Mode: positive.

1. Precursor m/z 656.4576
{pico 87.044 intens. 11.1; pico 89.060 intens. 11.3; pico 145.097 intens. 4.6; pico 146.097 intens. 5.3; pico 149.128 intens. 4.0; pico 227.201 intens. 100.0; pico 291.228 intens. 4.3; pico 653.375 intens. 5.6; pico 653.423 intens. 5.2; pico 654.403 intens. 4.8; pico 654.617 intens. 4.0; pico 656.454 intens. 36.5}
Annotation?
Best ion formula, uncertain: C32H66NO12+. RT = 6.7 min.
Assigned peaks: 87.044 = C4H7O2+ | 89.060 = C4H9O2+ | 227.201 = C14H27O2+ | 656.454 = precursor

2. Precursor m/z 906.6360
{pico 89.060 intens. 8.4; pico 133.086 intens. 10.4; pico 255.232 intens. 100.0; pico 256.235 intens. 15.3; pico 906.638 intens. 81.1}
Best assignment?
Likely CCCCCCCCCCCCCC(=O)OCCOCCOCCOCCOCCOCCOCCOCCOCCOCCOCCOCCOCCOCCOCCO or a close isomer (C44H88O17, [M+NH4]+). Class: Fatty Acyls. RT = 6.8 min.
Assigned peaks: 89.060 = C4H9O2+ | 133.086 = C6H13O3+ | 255.232 = C16H31O2+ | 906.638 = precursor
Candidates for C44H88O17 [M+NH4]+, with the chance of each: CCCCCCCCCCCCCC(=O)OCCOCCOCCOCCOCCOCCOCCOCCOCCOCCOCCOCCOCCOCCOCCO (0.78) | none of these (0.22)

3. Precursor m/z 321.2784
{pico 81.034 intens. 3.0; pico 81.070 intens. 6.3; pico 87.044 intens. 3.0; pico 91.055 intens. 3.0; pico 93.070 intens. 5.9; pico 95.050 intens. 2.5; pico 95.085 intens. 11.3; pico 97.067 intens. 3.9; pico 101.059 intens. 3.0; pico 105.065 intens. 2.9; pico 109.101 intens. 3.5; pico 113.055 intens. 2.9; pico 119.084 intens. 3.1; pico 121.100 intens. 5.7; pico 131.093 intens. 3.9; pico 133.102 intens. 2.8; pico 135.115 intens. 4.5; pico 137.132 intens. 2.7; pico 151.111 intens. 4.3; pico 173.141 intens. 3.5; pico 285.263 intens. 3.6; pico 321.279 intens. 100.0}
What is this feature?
A weak lead: FA 21:3, C21H36O2, [M+H]+. RT = 6.8 min

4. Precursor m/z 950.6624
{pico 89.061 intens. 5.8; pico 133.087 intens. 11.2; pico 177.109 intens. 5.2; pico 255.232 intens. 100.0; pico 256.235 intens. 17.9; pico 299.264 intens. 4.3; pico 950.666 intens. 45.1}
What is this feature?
Likely CCCCCCCCCCCCCC(=O)OCCOCCOCCOCCOCCOCCOCCOCCOCCOCCOCCOCCOCCOCCOCCOCCO or a close isomer (C46H92O18, [M+NH4]+). Class: Fatty Acyls. RT = 6.8 min.
Assigned peaks: 255.232 = C16H31O2+ | 950.666 = precursor
Candidates for C46H92O18 [M+NH4]+, with the chance of each: CCCCCCCCCCCCCC(=O)OCCOCCOCCOCCOCCOCCOCCOCCOCCOCCOCCOCCOCCOCCOCCOCCO (0.72) | none of these (0.28)

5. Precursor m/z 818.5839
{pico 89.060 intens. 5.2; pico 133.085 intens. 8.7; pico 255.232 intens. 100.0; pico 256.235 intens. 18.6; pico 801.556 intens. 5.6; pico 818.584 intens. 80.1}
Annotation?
Likely CCCCCCCCCCCCCC(=O)OCCOCCOCCOCCOCCOCCOCCOCCOCCOCCOCCOCCOCCO or a close isomer (C40H80O15, [M+NH4]+). Class: Fatty Acyls. RT = 6.8 min.
Assigned peaks: 89.060 = C4H9O2+ | 133.085 = C6H13O3+ | 255.232 = C16H31O2+ | 801.556 = C40H81O15+ | 818.584 = precursor
Candidates for C40H80O15 [M+NH4]+, with the chance of each: CCCCCCCCCCCCCC(=O)OCCOCCOCCOCCOCCOCCOCCOCCOCCOCCOCCOCCOCCO (0.78) | none of these (0.22)

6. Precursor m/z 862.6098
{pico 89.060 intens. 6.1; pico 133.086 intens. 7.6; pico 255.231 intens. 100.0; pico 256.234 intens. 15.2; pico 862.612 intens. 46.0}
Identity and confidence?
Likely CCCCCCCCCCCCCC(=O)OCCOCCOCCOCCOCCOCCOCCOCCOCCOCCOCCOCCOCCOCCO or a close isomer (C42H84O16, [M+NH4]+). Class: Fatty Acyls. RT = 6.8 min.
Assigned peaks: 89.060 = C4H9O2+ | 133.086 = C6H13O3+ | 255.231 = C16H31O2+ | 862.612 = precursor
Candidates for C42H84O16 [M+NH4]+, with the chance of each: CCCCCCCCCCCCCC(=O)OCCOCCOCCOCCOCCOCCOCCOCCOCCOCCOCCOCCOCCOCCO (0.78) | none of these (0.22)

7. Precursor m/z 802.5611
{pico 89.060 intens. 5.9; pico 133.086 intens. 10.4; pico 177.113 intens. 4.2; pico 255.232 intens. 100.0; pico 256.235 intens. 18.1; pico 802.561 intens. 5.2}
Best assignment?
By mass alone: 133.086 C6H13O3+, 89.060 C4H9O2+. RT = 6.8 min

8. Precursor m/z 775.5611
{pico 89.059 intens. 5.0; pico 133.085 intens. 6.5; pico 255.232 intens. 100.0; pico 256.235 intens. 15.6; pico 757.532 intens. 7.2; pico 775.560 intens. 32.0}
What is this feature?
Best ion formula, uncertain: C39H81O14+. The selected precursor is its M+2 isotope peak. RT = 6.8 min

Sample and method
Organism or sample type: Homo sapiens
Mass spectrometer: maXis
Study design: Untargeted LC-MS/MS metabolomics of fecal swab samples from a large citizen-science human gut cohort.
Clinical group: healthy
Extract: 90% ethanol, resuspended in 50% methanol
Material: feces
Study: AmericanGut3K dataset
Tags: Fecal
